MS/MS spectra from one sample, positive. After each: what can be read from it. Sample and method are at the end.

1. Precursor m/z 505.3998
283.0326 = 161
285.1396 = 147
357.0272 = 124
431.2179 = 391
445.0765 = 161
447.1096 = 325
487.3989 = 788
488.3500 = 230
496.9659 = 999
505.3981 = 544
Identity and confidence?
Best ion formula, uncertain: C30H53N2O4+. This scan alone may not settle the call. Much of the strong signal is not assigned to this ion. Eluted at 30.5 min.

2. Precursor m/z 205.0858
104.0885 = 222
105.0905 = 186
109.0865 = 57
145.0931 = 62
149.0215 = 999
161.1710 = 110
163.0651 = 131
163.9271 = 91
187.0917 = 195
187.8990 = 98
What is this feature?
Best ion formula, uncertain: C12H13O3+. This scan alone may not settle the call. Much of the strong signal is not assigned to this ion. Eluted at 30.6 min.

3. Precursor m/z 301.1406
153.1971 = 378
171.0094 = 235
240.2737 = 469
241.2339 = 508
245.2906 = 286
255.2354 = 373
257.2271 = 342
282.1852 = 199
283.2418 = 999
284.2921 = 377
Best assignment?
Best ion formula, uncertain: C16H22NaO4+. This scan alone may not settle the call. Much of the strong signal is not assigned to this ion. Eluted at 30.7 min.

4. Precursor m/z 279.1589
149.0235 = 999 "C8H5O3+"
Best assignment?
C16H23O4+; most likely C16H22O4 as [M+H]+. No structure assigned. Likely class: Benzene and substituted derivatives. Eluted at 30.7 min.
Candidates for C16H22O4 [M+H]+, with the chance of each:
  Dibutyl phthalate, CCCCOC(=O)c1ccccc1C(=O)OCCCC: 0.27
  Diisobutyl phthalate, CC(C)COC(=O)c1ccccc1C(=O)OCC(C)C: 0.06
  Octyl hydrogen phthalate, CCCCCCCCOC(=O)c1ccccc1C(=O)O: 0.05
  something else: 0.62

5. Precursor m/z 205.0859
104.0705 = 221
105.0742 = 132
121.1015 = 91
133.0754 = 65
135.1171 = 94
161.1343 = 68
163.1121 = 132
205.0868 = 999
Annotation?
Best ion formula, uncertain: C12H13O3+. Eluted at 30.8 min.

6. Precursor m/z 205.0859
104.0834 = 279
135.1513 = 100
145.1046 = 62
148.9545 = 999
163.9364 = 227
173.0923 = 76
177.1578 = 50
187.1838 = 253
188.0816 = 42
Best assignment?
Best ion formula, uncertain: C12H13O3+. This scan alone may not settle the call. Much of the strong signal is not assigned to this ion. Eluted at 30.8 min.

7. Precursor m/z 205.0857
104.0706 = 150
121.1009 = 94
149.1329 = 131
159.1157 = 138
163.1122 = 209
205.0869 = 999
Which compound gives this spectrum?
Best ion formula, uncertain: C12H13O3+. This scan alone may not settle the call. Eluted at 31.0 min.

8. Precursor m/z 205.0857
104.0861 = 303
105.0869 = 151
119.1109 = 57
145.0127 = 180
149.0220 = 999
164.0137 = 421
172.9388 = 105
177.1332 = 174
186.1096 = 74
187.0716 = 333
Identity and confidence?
Best ion formula, uncertain: C12H13O3+. This scan alone may not settle the call. Much of the strong signal is not assigned to this ion. Eluted at 31.0 min.

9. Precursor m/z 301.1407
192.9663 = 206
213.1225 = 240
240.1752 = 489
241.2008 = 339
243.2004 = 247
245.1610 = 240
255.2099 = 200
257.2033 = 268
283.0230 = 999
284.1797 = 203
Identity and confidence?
Best ion formula, uncertain: C16H22NaO4+. This scan alone may not settle the call. Much of the strong signal is not assigned to this ion. Eluted at 31.0 min.

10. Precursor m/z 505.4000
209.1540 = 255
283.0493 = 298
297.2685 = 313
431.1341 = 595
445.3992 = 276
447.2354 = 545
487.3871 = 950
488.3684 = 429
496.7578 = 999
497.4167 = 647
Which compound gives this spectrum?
Best ion formula, uncertain: C30H53N2O4+. Much of the strong signal is not assigned to this ion. Eluted at 31.1 min.

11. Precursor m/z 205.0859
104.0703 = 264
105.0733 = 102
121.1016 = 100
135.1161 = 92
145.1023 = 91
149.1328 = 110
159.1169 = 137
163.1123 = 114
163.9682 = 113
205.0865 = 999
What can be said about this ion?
Best ion formula, uncertain: C12H13O3+. This scan alone may not settle the call. Eluted at 31.1 min.

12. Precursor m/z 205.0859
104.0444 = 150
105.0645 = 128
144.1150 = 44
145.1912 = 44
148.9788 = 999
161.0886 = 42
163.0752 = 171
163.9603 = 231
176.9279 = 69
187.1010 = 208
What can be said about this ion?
Best ion formula, uncertain: C12H13O3+. This scan alone may not settle the call. Much of the strong signal is not assigned to this ion. Eluted at 31.2 min.

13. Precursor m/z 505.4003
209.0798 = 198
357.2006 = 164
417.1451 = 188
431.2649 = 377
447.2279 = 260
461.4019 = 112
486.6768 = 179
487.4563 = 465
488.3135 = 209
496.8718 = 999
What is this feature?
Best ion formula, uncertain: C30H53N2O4+. This scan alone may not settle the call. Much of the strong signal is not assigned to this ion. Eluted at 31.3 min.

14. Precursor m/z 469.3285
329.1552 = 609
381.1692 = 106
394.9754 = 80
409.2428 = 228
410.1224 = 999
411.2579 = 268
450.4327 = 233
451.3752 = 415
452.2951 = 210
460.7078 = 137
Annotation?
Best ion formula, uncertain: C28H46NaO4+. This ion alone may not settle the call. Eluted at 31.3 min.

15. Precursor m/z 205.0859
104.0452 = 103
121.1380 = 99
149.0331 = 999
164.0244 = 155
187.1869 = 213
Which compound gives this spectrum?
Best ion formula, uncertain: C12H13O3+. This scan alone may not settle the call. Much of the strong signal is not assigned to this ion. Eluted at 31.3 min.

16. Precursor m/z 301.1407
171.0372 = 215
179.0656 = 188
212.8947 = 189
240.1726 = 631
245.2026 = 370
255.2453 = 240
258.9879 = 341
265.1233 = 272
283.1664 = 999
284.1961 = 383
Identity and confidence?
Best ion formula, uncertain: C16H22NaO4+. Much of the strong signal is not assigned to this ion. Eluted at 31.4 min.

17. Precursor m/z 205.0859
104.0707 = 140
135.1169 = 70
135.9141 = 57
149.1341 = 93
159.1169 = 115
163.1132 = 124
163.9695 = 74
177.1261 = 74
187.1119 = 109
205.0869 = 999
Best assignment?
Best ion formula, uncertain: C12H13O3+. This scan alone may not settle the call. Eluted at 31.5 min.

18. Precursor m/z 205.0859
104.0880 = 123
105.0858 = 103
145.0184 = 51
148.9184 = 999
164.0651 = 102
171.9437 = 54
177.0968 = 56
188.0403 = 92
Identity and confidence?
Best ion formula, uncertain: C12H13O3+. This scan alone may not settle the call. Much of the strong signal is not assigned to this ion. Eluted at 31.5 min.

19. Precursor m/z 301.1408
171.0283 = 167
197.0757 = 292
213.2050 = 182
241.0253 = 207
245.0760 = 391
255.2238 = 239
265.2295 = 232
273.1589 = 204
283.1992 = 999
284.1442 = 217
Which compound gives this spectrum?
Best ion formula, uncertain: C16H22NaO4+. Much of the strong signal is not assigned to this ion. Eluted at 31.6 min.

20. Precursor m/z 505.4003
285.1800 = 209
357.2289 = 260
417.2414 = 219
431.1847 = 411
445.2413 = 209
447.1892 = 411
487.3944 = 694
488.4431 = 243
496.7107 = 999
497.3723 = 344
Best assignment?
Best ion formula, uncertain: C30H53N2O4+. This scan alone may not settle the call. Much of the strong signal is not assigned to this ion. Eluted at 31.6 min.

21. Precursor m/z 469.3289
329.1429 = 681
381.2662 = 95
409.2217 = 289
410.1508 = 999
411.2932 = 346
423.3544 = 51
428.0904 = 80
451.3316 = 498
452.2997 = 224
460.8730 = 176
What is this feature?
Best ion formula, uncertain: C28H46NaO4+. This ion alone may not settle the call. Eluted at 31.7 min.

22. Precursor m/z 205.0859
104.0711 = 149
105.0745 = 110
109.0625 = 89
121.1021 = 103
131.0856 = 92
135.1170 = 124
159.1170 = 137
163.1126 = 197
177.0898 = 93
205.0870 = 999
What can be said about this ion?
Composition C12H13O3+; not identified further. This scan alone may not settle the call. Eluted at 31.7 min.

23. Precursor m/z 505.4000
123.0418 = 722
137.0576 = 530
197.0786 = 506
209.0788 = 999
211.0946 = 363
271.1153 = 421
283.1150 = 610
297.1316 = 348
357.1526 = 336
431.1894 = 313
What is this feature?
Best ion formula, uncertain: C30H53N2O4+. This scan alone may not settle the call. Much of the strong signal is not assigned to this ion. Eluted at 31.8 min.

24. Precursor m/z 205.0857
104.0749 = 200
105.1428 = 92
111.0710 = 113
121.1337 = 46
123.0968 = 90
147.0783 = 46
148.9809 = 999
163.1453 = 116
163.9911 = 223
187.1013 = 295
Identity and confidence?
Composition C12H13O3+; not identified further. This scan alone may not settle the call. Much of the strong signal is not assigned to this ion. Eluted at 31.9 min.

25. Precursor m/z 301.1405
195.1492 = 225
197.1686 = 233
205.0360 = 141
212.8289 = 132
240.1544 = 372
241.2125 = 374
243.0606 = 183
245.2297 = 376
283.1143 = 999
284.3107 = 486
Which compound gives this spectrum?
Best ion formula, uncertain: C16H22NaO4+. This scan alone may not settle the call. Much of the strong signal is not assigned to this ion. Eluted at 31.9 min.

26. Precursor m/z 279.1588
149.0235 = 999 "C8H5O3+"
Which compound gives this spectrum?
C16H23O4+; most likely C16H22O4 as [M+H]+. No structure assigned. Likely class: Benzene and substituted derivatives. Eluted at 32.0 min.
Candidates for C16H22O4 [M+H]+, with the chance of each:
  Dibutyl phthalate, CCCCOC(=O)c1ccccc1C(=O)OCCCC: 0.27
  Octyl hydrogen phthalate, CCCCCCCCOC(=O)c1ccccc1C(=O)O: 0.07
  Diisobutyl phthalate, CC(C)COC(=O)c1ccccc1C(=O)OCC(C)C: 0.07
  something else: 0.59

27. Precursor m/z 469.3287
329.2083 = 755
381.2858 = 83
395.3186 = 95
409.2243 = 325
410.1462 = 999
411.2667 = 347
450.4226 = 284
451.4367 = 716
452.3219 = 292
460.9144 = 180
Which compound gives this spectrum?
Best ion formula, uncertain: C28H46NaO4+. This ion alone may not settle the call. Eluted at 32.0 min.

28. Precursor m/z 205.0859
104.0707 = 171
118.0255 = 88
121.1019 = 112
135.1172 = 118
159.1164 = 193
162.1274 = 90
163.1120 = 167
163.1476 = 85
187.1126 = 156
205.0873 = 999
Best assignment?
Composition C12H13O3+; not identified further. This scan alone may not settle the call. Eluted at 32.0 min.

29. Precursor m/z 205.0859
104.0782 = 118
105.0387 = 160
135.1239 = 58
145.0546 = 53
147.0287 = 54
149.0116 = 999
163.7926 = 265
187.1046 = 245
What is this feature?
Composition C12H13O3+; not identified further. This scan alone may not settle the call. Much of the strong signal is not assigned to this ion. Eluted at 32.1 min.

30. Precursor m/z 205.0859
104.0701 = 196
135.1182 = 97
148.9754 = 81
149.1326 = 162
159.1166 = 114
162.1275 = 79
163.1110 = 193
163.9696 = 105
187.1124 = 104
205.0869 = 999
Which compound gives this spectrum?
Best ion formula, uncertain: C12H13O3+. This scan alone may not settle the call. Eluted at 32.2 min.

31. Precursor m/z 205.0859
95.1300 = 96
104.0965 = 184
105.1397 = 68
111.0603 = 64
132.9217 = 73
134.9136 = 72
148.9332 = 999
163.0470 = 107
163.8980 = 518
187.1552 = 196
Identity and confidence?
Best ion formula, uncertain: C12H13O3+. This scan alone may not settle the call. Much of the strong signal is not assigned to this ion. Eluted at 32.2 min.

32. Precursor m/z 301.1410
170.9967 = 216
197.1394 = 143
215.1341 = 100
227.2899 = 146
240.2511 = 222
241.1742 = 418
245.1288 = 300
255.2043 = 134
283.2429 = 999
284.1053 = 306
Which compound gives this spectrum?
Best ion formula, uncertain: C16H22NaO4+. This scan alone may not settle the call. Much of the strong signal is not assigned to this ion. Eluted at 32.3 min.

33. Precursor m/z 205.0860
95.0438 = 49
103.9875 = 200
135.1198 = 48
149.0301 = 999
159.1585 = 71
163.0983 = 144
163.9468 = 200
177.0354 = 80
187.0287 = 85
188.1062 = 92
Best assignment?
Best ion formula, uncertain: C12H13O3+. This scan alone may not settle the call. Much of the strong signal is not assigned to this ion. Eluted at 32.4 min.

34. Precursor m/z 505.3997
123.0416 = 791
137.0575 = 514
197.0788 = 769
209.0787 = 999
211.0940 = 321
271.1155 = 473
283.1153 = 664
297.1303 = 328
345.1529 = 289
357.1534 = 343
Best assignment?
Best ion formula, uncertain: C30H53N2O4+. This scan alone may not settle the call. Much of the strong signal is not assigned to this ion. Eluted at 32.5 min.

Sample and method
Organism: Homo sapiens
MS platform: LTQ Velos ETD
Method: LC-MS/MS lipidomics, positive mode
Clinical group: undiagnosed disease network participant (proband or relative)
Material: blood plasma
Study: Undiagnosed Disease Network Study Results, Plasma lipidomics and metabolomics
